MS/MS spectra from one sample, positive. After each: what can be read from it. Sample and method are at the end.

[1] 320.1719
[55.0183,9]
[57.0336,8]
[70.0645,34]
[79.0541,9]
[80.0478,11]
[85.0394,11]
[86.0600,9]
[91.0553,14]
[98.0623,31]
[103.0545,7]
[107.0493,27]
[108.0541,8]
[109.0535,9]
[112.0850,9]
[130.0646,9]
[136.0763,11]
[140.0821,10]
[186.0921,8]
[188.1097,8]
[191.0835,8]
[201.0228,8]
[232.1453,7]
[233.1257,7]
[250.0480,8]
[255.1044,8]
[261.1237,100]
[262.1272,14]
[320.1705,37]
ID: Ion formula probably C15H22N5O3+. Likely class: Carboxylic acids and derivatives. Estimated probability 0.58. Retention time: 3.7 min.
Annotated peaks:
  320.1705: C15H22N5O3+ (precursor)
  261.1237: C14H17N2O3+ (CH5N3 lost)
  232.1453: C13H18N3O+ (C2H4N2O2 lost)
  186.0921: C12H12NO+ (C3H10N4O2 lost)
  140.0821: C6H10N3O+ (C9H12N2O2 lost)
  136.0763: C8H10NO+ (C7H12N4O2 lost)
  130.0646: C9H8N+ (C6H14N4O3 lost)
  107.0493: C7H7O+
  103.0545: C8H7+
  91.0553: C7H7+
  86.0600: C4H8NO+
  85.0394: C3H5N2O+
  79.0541: C6H7+
  70.0645: C4H8N+
  57.0336: C3H5O+
  55.0183: C3H3O+
Possible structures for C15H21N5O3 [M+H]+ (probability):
  N=C(N)NCCCC1NC(=O)C(Cc2ccc(O)cc2)NC1=O 0.38
  none of these 0.62

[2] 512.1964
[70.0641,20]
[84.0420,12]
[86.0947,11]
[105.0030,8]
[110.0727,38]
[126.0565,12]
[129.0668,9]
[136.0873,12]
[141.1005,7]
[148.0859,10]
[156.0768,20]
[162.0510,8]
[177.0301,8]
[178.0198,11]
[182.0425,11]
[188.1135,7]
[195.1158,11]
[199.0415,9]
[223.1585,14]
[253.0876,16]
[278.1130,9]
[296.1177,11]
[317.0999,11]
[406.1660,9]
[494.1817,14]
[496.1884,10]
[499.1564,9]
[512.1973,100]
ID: C19H31N5NaO10+; most likely C19H31N5O10 as [M+Na]+. No structure assigned. This ion alone may not settle the call. Estimated probability 0.85. Retention time: 3.5 min.
Annotated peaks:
  512.1973: C19H31N5NaO10+ (precursor)
  296.1177: C6H19N5NaO7+
  278.1130: C13H16N3O4+
  188.1135: C6H14N5O2+
  182.0425: C6H9NNaO4+
  177.0301: C8H5N2O3+
  162.0510: C4H8N3O4+
  156.0768: C6H10N3O2+
  141.1005: C5H14N2NaO+
  136.0873: C7H10N3+
  84.0420: C2H7NNaO+

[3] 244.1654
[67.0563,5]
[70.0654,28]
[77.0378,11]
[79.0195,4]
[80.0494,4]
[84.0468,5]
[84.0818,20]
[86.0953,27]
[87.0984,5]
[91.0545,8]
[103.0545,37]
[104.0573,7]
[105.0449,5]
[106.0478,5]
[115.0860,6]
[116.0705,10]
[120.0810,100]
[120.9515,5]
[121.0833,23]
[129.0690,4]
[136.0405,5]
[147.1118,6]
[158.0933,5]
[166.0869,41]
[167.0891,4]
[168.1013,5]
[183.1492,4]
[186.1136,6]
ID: C11H22N3O3+; most likely C11H21N3O3 as [M+H]+. No structure assigned. Likely class: Carboxylic acids and derivatives. A better scan would help confirm this. Estimated probability 0.72. Retention time: 3.7 min.
Annotated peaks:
  186.1136: C9H16NO3+ (C2H6N2 lost)
  183.1492: C10H19N2O+ (CH3NO2 lost)
  168.1013: C9H14NO2+ (C2H8N2O lost)
  166.0869: C9H12NO2+ (C2H10N2O lost)
  158.0933: C6H12N3O2+ (C5H10O lost)
  129.0690: C10H9+ (CH13N3O3 lost)
  120.0810: C8H10N+ (C3H12N2O3 lost)
  116.0705: C5H10NO2+ (C6H12N2O lost)
  115.0860: C5H11N2O+ (C6H11NO2 lost)
  105.0449: C6H5N2+ (C5H17NO3 lost)
  103.0545: C8H7+ (C3H15N3O3 lost)
  91.0545: C7H7+ (C4H15N3O3 lost)
  84.0818: C5H10N+ (C6H12N2O3 lost)
  80.0494: C5H6N+ (C6H16N2O3 lost)
  77.0378: C6H5+ (C5H17N3O3 lost)
  70.0654: C4H8N+ (C7H14N2O3 lost)

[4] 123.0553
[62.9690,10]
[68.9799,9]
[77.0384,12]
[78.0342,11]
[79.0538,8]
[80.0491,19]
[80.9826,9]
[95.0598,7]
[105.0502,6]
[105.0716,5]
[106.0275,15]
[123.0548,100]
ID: [M+H]+ of C6H6N2O, probably Nicotinamide, NC(=O)c1cccnc1. Retention time: 3.6 min.

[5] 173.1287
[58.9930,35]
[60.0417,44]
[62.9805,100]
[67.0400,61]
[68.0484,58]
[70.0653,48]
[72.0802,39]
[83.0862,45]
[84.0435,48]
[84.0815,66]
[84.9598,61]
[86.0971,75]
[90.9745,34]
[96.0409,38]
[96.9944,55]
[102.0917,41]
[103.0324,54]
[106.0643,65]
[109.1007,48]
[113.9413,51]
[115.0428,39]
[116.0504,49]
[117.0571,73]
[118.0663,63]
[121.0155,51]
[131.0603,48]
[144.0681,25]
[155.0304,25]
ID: Ion formula probably C8H17N2O2+. May be an in-source fragment. Retention time: 3.6 min.

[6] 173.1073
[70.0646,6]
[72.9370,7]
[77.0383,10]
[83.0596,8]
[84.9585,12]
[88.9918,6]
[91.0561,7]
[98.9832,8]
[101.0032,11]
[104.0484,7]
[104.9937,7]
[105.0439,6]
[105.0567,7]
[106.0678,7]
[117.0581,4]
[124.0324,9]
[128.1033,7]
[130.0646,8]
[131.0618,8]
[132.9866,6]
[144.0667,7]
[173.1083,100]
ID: Ion formula probably C11H13N2+. Retention time: 3.5 min.

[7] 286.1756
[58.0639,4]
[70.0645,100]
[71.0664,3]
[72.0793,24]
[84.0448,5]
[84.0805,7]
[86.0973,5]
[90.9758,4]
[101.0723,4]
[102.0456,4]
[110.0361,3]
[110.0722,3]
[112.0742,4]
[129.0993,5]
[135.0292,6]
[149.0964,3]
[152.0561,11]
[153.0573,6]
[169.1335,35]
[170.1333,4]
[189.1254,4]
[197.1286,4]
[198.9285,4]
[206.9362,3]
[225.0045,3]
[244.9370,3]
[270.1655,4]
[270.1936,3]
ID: C13H24N3O4+; most likely C13H23N3O4 as [M+H]+. No structure assigned. A better scan would help confirm this. Estimated probability 0.80. Retention time: 3.3 min.
Annotated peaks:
  169.1335: C9H17N2O+ (C4H7NO3 lost)
  86.0973: C5H12N+
  84.0805: C5H10N+
  84.0448: C4H6NO+
  70.0645: C4H8N+
Possible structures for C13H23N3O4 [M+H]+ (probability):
  Val-Pro-Ala, CC(NC(=O)C1CCCN1C(=O)C(N)C(C)C)C(=O)O 0.14
  COC(=O)CNC(=O)C1CCCN1C(=O)C(N)C(C)C (in silico) 0.05
  none of these 0.81

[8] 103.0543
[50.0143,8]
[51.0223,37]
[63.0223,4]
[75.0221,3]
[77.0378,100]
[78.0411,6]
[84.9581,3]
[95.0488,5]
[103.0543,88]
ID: The ion is C8H7+. A better scan would help confirm this. Estimated probability 0.98. Retention time: 3.7 min.
Annotated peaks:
  103.0543: C8H7+ (precursor)
  77.0378: C6H5+ (C2H2 lost)
  63.0223: C5H3+ (C3H4 lost)
  51.0223: C4H3+ (C4H4 lost)

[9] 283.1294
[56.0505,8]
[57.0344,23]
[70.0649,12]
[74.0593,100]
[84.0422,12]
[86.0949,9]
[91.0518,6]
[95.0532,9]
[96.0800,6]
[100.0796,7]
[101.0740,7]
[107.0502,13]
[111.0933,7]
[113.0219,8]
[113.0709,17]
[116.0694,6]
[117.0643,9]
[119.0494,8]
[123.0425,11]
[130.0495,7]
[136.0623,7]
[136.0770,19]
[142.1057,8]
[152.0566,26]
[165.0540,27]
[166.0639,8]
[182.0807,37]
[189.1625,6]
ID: Tentatively Thr-Tyr, CC(O)C(N)C(=O)NC(Cc1ccc(O)cc1)C(=O)O or a related isomer (C13H18N2O5, [M+H]+). Likely class: Carboxylic acids and derivatives. A better scan would help confirm this. Estimated probability 0.69. Retention time: 3.7 min.
Annotated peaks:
  182.0807: C9H12NO3+ (C4H7NO2 lost)
  165.0540: C9H9O3+ (C4H10N2O2 lost)
  130.0495: C5H8NO3+ (C8H11NO2 lost)
  119.0494: C8H7O+ (C5H12N2O4 lost)
  113.0709: C5H9N2O+ (C8H10O4 lost)
  107.0502: C7H7O+ (C6H12N2O4 lost)
  96.0800: C6H10N+ (C7H9NO5 lost)
  74.0593: C3H8NO+
  70.0649: C4H8N+
  57.0344: C3H5O+
  56.0505: C3H6N+
Possible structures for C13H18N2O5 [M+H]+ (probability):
  Thr-Tyr, CC(O)C(N)C(=O)NC(Cc1ccc(O)cc1)C(=O)O 0.69
  none of these 0.31

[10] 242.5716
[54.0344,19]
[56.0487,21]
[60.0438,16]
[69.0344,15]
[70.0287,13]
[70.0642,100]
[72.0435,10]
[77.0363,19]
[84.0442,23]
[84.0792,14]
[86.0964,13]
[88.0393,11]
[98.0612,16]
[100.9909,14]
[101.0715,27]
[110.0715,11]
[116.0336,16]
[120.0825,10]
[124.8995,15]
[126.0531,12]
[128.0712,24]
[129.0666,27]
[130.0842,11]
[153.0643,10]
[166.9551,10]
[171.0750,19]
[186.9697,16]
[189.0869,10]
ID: No confident match or formula. Retention time: 3.5 min.

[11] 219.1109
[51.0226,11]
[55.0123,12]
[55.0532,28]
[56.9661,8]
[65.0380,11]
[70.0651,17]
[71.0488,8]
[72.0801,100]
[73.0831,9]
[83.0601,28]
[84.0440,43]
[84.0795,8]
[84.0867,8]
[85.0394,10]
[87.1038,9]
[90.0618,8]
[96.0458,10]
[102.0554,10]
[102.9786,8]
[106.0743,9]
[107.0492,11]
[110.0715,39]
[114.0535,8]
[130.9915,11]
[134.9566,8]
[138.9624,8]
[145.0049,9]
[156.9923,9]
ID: By mass alone: 107.0492 C7H7O+, 102.0554 C4H8NO2+, 85.0394 C3H5N2O+, 84.0440 C4H6NO+, 83.0601 C4H7N2+, 72.0801 C4H10N+, 70.0651 C4H8N+, 65.0380 C5H5+, 51.0226 C4H3+. Possible markers: 84.0440 (glutamate or glutamine fragment), 70.0651 (proline immonium). Retention time: 3.5 min.

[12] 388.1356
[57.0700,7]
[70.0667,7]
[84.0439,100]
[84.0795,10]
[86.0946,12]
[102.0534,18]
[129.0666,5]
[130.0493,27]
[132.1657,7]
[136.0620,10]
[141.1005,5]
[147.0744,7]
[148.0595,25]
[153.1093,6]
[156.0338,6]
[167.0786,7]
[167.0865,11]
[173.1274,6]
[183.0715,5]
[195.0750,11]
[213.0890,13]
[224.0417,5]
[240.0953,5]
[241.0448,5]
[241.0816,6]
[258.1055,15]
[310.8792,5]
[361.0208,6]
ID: C15H22N3O9+; most likely C15H21N3O9 as [M+H]+. No structure assigned. A better scan would help confirm this. Estimated probability 0.81. Retention time: 3.6 min.
Annotated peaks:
  241.0816: C10H13N2O5+ (C5H9NO4 lost)
  241.0448: C9H9N2O6+ (C6H13NO3 lost)
  213.0890: C12H11N3O+•
  167.0865: C13H11+
  130.0493: C5H8NO3+
  129.0666: C5H9N2O2+
  84.0439: C4H6NO+
  57.0700: C4H9+
Possible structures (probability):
  O=C(O)CCC(NC(=O)C(CCC(=O)O)NC(=O)C1CCC(=O)N1)C(=O)O as [M+H]+ (in silico) 0.12
  H-Glu-Glu-Glu-OH, NC(CCC(=O)O)C(=O)NC(CCC(=O)O)C(=O)NC(CCC(=O)O)C(=O)O as [M+H-H2O]+ 0.09
  none of these 0.79

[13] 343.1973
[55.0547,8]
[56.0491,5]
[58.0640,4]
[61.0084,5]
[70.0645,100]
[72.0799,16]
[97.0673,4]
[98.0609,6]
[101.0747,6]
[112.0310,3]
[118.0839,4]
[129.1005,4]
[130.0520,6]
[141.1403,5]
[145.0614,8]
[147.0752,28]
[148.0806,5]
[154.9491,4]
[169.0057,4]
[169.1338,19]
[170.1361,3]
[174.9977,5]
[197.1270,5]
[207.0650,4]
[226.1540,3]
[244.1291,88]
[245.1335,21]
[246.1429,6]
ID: Tentatively Val-Pro-Gln, CC(C)C(N)C(=O)N1CCCC1C(=O)NC(CCC(N)=O)C(=O)O or a related isomer (C15H26N4O5, [M+H]+). Likely class: Carboxylic acids and derivatives. Estimated probability 0.57. Retention time: 3.5 min.
Annotated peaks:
  244.1291: C10H18N3O4+ (C5H9NO lost)
  169.1338: C9H17N2O+ (C6H10N2O4 lost)
  145.0614: C5H9N2O3+ (C10H18N2O2 lost)
  98.0609: C5H8NO+
  72.0799: C4H10N+
  70.0645: C4H8N+
  56.0491: C3H6N+
  55.0547: C4H7+
Possible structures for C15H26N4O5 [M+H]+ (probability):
  Val-Pro-Gln, CC(C)C(N)C(=O)N1CCCC1C(=O)NC(CCC(N)=O)C(=O)O 0.57
  none of these 0.43

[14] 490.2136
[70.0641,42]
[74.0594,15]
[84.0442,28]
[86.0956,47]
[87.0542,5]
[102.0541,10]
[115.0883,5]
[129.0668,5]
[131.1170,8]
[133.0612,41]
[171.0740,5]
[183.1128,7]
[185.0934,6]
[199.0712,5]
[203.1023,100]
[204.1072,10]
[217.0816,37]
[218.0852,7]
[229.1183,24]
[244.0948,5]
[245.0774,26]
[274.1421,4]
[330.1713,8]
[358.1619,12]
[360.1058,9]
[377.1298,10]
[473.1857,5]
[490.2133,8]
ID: C19H32N5O10+; most likely C19H31N5O10 as [M+H]+. No structure assigned. Estimated probability 0.76. Retention time: 3.4 min.
Annotated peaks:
  490.2133: C19H32N5O10+ (precursor)
  377.1298: C13H21N4O9+ (C6H11NO lost)
  358.1619: C15H24N3O7+ (C4H8N2O3 lost)
  245.0774: C9H13N2O6+
  229.1183: C10H17N2O4+
  217.0816: C8H13N2O5+
  203.1023: C8H15N2O4+
  199.0712: C8H11N2O4+
  183.1128: C9H15N2O2+
  133.0612: C4H9N2O3+
  129.0668: C5H9N2O2+
  102.0541: C4H8NO2+
  86.0956: C5H12N+
  84.0442: C4H6NO+
  74.0594: C3H8NO+

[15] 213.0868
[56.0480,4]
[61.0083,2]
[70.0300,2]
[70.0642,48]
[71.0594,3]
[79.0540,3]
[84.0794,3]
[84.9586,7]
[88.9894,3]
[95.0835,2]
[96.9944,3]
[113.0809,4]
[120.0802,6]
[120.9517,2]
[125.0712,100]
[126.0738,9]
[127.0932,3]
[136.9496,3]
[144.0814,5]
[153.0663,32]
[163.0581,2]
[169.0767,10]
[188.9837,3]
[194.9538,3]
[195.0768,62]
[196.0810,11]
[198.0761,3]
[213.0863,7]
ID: C9H13N2O4+; most likely C9H12N2O4 as [M+H]+. No structure assigned. Likely class: Carboxylic acids and derivatives. A better scan would help confirm this. Estimated probability 0.92. Retention time: 3.4 min.
Annotated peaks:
  213.0863: C9H13N2O4+ (precursor)
  195.0768: C9H11N2O3+ (H2O lost)
  153.0663: C7H9N2O2+ (C2H4O2 lost)
  125.0712: C6H9N2O+ (C3H4O3 lost)
  120.0802: C8H10N+ (CH3NO4 lost)
  70.0642: C4H8N+ (C5H5NO4 lost)
Possible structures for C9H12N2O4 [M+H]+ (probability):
  O=C(O)CC1NC(=O)C2CCCN2C1=O 0.30
  O=C(O)CC1NC(=O)N2CCCC2C1=O (in silico) 0.03
  none of these 0.67

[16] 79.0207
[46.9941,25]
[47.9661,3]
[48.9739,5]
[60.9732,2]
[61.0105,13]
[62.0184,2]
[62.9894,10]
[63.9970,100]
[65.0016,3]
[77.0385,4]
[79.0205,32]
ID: [M+H]+ of C2H6OS, probably Dimethyl sulfoxide, C[S+](C)[O-]. Estimated probability 0.77. Retention time: 3.7 min.
Annotated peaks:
  79.0205: C2H7OS+ (precursor)
  62.9894: CH3OS+ (CH4 lost)
  61.0105: C2H5S+ (H2O lost)
  48.9739: HOS+ (C2H6 lost)
  46.9941: CH3S+ (CH4O lost)
Possible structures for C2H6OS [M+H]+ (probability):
  Dimethyl sulfoxide, C[S+](C)[O-] 0.77
  none of these 0.23

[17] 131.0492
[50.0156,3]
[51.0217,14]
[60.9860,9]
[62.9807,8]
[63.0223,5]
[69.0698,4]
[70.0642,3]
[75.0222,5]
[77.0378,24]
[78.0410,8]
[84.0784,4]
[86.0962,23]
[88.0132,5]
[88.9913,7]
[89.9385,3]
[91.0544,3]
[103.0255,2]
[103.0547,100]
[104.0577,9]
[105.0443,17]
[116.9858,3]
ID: Precursor loses CO to 103.0547. By mass alone: 103.0547 C8H7+. Retention time: 3.7 min.

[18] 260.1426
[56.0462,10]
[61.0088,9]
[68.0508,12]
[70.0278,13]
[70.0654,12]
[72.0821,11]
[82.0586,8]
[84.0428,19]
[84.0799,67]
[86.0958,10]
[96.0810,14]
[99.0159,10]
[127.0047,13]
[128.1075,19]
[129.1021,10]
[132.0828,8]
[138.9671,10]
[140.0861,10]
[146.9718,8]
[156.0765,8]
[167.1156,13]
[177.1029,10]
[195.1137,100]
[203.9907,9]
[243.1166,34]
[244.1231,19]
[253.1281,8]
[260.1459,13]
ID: C11H22N3O2S+; most likely C11H21N3O2S as [M+H]+. No structure assigned. A better scan would help confirm this. Estimated probability 0.73. Retention time: 3.3 min.
Annotated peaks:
  260.1459: C11H22N3O2S+ (precursor)
  243.1166: C11H19N2O2S+ (NH3 lost)
  195.1137: C10H15N2O2+ (CH7NS lost)
  177.1029: C10H13N2O+ (CH9NOS lost)
  156.0765: C6H10N3O2+ (C5H12S lost)
  129.1021: C6H13N2O+ (C5H9NOS lost)
  128.1075: C7H14NO+ (C4H8N2OS lost)
  96.0810: C6H10N+ (C5H12N2O2S lost)
  86.0958: C5H12N+ (C6H10N2O2S lost)
  84.0799: C5H10N+ (C6H12N2O2S lost)
  70.0654: C4H8N+ (C7H14N2O2S lost)

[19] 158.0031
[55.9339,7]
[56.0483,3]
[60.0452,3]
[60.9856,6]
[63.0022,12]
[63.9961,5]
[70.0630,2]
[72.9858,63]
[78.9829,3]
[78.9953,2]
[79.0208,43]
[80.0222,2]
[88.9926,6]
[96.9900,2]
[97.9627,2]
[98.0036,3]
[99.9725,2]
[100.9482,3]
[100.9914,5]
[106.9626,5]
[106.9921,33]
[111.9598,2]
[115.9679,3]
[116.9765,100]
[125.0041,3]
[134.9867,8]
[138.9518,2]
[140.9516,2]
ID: Reads as inorganic or metal-containing ion. Estimated probability 0.80. Retention time: 3.4 min.

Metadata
Organism or sample type: Pseudomonas aeruginosa
Mass spectrometer: timsTOF Pro
Material: bacterial cell pellet
Time: grown to OD600 about 2
Extract: methanol
Medium: LB medium
Strain: isolate F1959
Method: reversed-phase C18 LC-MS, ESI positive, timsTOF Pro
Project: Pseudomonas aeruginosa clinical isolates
